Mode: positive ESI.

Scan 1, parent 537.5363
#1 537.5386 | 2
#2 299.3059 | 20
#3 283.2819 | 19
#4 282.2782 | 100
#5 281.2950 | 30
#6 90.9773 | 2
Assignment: [M+H]+ of C34H68N2O2; a weak lead is N-[2-(hexadecanoylamino)ethyl]hexadecanamide, CCCCCCCCCCCCCCCC(=O)NCCNC(=O)CCCCCCCCCCCCCCC or something close to it. Class: Fatty Acyls. Confidence 0.68. Elutes at 7.3 min.
Assigned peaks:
281.2950 = C18H37N2+
282.2782 = C18H36NO+
299.3059 = C18H39N2O+
537.5386 = C34H69N2O2+ (precursor)
Structure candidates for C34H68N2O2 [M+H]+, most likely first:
N-[2-(hexadecanoylamino)ethyl]hexadecanamide, CCCCCCCCCCCCCCCC(=O)NCCNC(=O)CCCCCCCCCCCCCCC, p=68%
none of these, p=32%

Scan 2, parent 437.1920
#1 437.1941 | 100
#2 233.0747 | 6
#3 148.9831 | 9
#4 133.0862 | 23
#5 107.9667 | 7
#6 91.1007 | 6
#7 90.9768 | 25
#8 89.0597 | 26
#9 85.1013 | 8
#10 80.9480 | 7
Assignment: Ion formula probably C24H30NaO6+. This scan alone may not settle the call. Elutes at 7.5 min.

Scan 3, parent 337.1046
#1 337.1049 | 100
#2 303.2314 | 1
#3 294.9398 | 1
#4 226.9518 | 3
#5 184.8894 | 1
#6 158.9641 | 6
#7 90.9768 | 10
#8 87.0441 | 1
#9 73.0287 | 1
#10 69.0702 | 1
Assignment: The ion is C18H18NaO5+. Another ion of the same compound would help confirm this. Elutes at 7.4 min.

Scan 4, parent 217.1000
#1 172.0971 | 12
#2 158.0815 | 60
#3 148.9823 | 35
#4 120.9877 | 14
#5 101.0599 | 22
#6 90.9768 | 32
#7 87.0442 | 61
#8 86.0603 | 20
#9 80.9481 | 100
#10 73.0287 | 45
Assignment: Fragments with one fitting formula: 87.0442 C4H7O2+, 86.0603 C4H8NO+, 73.0287 C3H5O2+. No formula scored well. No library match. Elutes at 7.4 min.

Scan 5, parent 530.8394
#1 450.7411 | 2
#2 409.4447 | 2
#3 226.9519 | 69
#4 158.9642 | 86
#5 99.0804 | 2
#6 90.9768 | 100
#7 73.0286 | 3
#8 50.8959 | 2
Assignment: Probably not a sample metabolite as such: salt cluster ion, C5H9O12Cl2Na7K+. Confidence 0.85. Elutes at 7.5 min.

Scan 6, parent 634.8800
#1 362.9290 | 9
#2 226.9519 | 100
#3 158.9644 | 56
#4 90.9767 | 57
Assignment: Reads as inorganic or metal-containing ion. Confidence 0.80. Elutes at 7.5 min.

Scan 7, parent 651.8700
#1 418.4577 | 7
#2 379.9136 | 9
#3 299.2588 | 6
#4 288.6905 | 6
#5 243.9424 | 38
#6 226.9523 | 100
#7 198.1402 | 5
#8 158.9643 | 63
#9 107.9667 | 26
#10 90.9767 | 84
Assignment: Reads as inorganic or metal-containing ion. Confidence 0.80. Elutes at 7.4 min.

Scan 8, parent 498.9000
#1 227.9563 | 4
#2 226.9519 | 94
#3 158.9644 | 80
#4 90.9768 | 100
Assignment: Probably not a sample metabolite as such: salt cluster ion, C7H3O10F6Na6+. Confidence 0.96. Elutes at 7.4 min.

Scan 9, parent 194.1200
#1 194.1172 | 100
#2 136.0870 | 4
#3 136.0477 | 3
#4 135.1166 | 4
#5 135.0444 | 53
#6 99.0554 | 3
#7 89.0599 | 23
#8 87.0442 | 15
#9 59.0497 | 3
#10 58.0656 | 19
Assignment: Likely formula C11H15NO2 ([M+H]+, ion C11H16NO2+). Confidence 0.81. Elutes at 7.5 min.
Assigned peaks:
58.0656 = C3H8N+
59.0497 = C3H7O+
87.0442 = C4H7O2+
135.0444 = C8H7O2+
135.1166 = C10H15+
194.1172 = C11H16NO2+ (precursor)

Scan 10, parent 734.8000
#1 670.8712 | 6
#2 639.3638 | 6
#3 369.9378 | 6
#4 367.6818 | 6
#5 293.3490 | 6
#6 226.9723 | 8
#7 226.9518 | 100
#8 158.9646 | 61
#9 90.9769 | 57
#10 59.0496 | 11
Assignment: Probably not a sample metabolite as such: salt cluster ion, C8H4O10Cl2F12Na6K+. Confidence 0.60. Elutes at 7.4 min.

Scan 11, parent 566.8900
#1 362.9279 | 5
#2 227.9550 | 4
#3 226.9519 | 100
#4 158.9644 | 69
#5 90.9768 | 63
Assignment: Reads as inorganic or metal-containing ion. Confidence 0.80. Elutes at 7.5 min.

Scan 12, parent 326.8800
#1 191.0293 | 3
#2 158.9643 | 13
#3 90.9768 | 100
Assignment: Reads as inorganic or metal-containing ion. This scan alone may not settle the call. Confidence 0.77. Elutes at 7.4 min.

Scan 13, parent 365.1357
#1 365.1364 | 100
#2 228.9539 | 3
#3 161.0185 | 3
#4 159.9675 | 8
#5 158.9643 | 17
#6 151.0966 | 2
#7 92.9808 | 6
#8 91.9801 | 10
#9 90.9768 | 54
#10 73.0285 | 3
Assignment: The ion is C20H22NaO5+. Another ion of the same compound would help confirm this. Elutes at 7.5 min.

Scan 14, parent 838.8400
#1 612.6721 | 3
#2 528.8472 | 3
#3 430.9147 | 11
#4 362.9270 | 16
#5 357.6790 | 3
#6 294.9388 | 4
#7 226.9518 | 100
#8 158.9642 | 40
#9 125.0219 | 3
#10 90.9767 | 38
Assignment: Probably not a sample metabolite as such: salt cluster ion, C12O12F18Na7+. This scan alone may not settle the call. Confidence 0.75. Elutes at 7.6 min.

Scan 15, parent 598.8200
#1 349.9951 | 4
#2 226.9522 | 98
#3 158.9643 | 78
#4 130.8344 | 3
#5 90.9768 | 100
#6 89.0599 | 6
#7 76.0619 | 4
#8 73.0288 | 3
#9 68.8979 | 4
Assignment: Reads as inorganic or metal-containing ion. Confidence 0.80. Elutes at 7.5 min.

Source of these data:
Species: Homo sapiens
Mass spectrometer: Q Exactive
Extract: ethanol-water (9:1)
Material: arm skin swab
Method: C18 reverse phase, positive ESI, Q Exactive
Time: day 8
